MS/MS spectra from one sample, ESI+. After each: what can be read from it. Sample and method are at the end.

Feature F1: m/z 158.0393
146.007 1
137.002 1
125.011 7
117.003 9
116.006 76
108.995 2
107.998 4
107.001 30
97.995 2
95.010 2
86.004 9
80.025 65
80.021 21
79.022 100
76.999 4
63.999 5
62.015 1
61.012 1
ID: Ion formula probably C4H13O2S2+. The selected precursor is its M+1 isotope peak. RT = 42 s

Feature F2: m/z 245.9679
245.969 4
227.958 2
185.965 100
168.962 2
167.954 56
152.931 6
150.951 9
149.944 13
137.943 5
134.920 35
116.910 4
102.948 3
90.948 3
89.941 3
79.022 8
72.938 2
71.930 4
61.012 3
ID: Likely inorganic or metal-containing ion. RT = 44 s

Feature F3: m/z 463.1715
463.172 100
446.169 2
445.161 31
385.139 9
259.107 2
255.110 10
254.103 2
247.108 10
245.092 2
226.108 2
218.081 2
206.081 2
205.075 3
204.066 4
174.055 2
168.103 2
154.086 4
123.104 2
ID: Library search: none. Candidate ion formulas, none certain: C22H27N2O9+ (score 0.69, explains 97%). Top candidate: [M+H]+ of C22H26N2O9. Assuming C22H27N2O9+: peaks explained: 445.161 C22H25N2O8+, 385.139 C20H21N2O6+, 255.110 C9H19O8+, 254.103 C12H16NO5+, 247.108 C13H15N2O3+, 245.092 C13H13N2O3+, 226.108 C11H16NO4+, 218.081 C12H12NO3+, 206.081 C11H12NO3+, 204.066 C11H10NO3+, 174.055 C10H8NO2+, 168.103 C9H14NO2+, 154.086 C8H12NO2+. Neutral losses: H2O to 445.161. RT = 43 s

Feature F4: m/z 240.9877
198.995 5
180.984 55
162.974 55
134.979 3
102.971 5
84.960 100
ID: Likely inorganic or metal-containing ion. RT = 44 s

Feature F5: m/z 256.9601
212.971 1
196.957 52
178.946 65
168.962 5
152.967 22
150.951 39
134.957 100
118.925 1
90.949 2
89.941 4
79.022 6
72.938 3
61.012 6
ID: Likely inorganic or metal-containing ion. RT = 43 s

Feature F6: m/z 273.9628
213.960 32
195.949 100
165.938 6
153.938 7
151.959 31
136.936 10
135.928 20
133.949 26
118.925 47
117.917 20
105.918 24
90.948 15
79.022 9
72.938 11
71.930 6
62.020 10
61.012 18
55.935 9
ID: Likely inorganic or metal-containing ion. RT = 44 s

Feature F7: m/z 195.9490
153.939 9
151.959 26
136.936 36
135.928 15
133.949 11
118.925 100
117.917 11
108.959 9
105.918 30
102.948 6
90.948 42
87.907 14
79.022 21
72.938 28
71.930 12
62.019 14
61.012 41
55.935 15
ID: Likely inorganic or metal-containing ion. RT = 42 s

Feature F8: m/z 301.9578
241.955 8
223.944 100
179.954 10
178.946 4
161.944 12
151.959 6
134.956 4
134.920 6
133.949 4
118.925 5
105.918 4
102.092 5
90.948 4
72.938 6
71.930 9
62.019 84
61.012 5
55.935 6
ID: Likely inorganic or metal-containing ion. RT = 42 s

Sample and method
Sample origin: Tabernaemontana coffeoides
MS platform: Q Exactive
Material: leaves
Extract: ethyl acetate (100%)
Method: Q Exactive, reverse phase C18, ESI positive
Dataset: sdiv ecometabolomics toydataset
Tags: ecometabolomics
